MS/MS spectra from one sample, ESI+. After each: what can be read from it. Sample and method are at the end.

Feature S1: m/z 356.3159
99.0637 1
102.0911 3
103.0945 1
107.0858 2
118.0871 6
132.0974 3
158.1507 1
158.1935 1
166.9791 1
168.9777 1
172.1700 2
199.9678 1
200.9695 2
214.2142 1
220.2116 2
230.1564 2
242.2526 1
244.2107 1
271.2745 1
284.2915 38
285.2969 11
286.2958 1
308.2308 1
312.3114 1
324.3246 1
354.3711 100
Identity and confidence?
Best ion formula, uncertain: C21H42NO3+. Much of the strong signal is not assigned to this ion. tR 8.7 min.

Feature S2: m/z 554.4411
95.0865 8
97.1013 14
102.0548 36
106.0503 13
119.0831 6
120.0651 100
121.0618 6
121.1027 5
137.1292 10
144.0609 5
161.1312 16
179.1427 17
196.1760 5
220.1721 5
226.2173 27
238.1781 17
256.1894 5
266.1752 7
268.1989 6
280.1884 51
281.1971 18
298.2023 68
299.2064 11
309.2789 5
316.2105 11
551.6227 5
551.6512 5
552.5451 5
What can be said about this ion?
Best ion formula, uncertain: C32H60NO6+. tR 9.0 min.
Annotated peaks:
  m/z 95.0865 C7H11+
  m/z 97.1013 C7H13+
  m/z 102.0548 C4H8NO2+
  m/z 106.0503 C3H8NO3+
  m/z 120.0651 C4H10NO3+
  m/z 161.1312 C12H17+
  m/z 179.1427 C12H19O+
  m/z 226.2173 C14H28NO+
  m/z 238.1781 C14H24NO2+
  m/z 256.1894 C14H26NO3+
  m/z 266.1752 C15H24NO3+
  m/z 281.1971 C13H29O6+
  m/z 298.2023 C16H28NO4+
  m/z 309.2789 C20H37O2+
  m/z 316.2105 C16H30NO5+

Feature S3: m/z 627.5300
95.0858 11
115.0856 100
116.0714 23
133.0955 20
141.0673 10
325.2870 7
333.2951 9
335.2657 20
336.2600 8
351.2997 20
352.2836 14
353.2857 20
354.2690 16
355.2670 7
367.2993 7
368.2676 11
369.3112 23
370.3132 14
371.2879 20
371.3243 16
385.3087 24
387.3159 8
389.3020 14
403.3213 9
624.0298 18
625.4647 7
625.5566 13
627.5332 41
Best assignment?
Best ion formula, uncertain: C36H71N2O6+. tR 9.2 min.
Annotated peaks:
  m/z 95.0858 C7H11+
  m/z 115.0856 C5H11N2O+
  m/z 116.0714 C5H10NO2+
  m/z 351.2997 C21H39N2O2+
  m/z 352.2836 C21H38NO3+
  m/z 369.3112 C21H41N2O3+
  m/z 371.2879 C20H39N2O4+
  m/z 371.3243 C21H43N2O3+
  m/z 385.3087 C21H41N2O4+
  m/z 389.3020 C20H41N2O5+
  m/z 627.5332 C36H71N2O6+ precursor

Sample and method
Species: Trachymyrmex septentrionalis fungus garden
Instrument: maXis
Study design: Fungus garden extracts from Trachymyrmex septentrionalis ant colonies were profiled by LC-MS/MS to test an ion identity networking workflow. The design is observational across colonies, with methanol blanks and a standard mix.
Sample metadata: extract: dichloromethane-methanol 2:1; method: reverse phase C18, ESI positive, maXis Q-TOF; material: fungus garden; latitude and longitude as deposited: 34.92 N, 79.35 W
Dataset: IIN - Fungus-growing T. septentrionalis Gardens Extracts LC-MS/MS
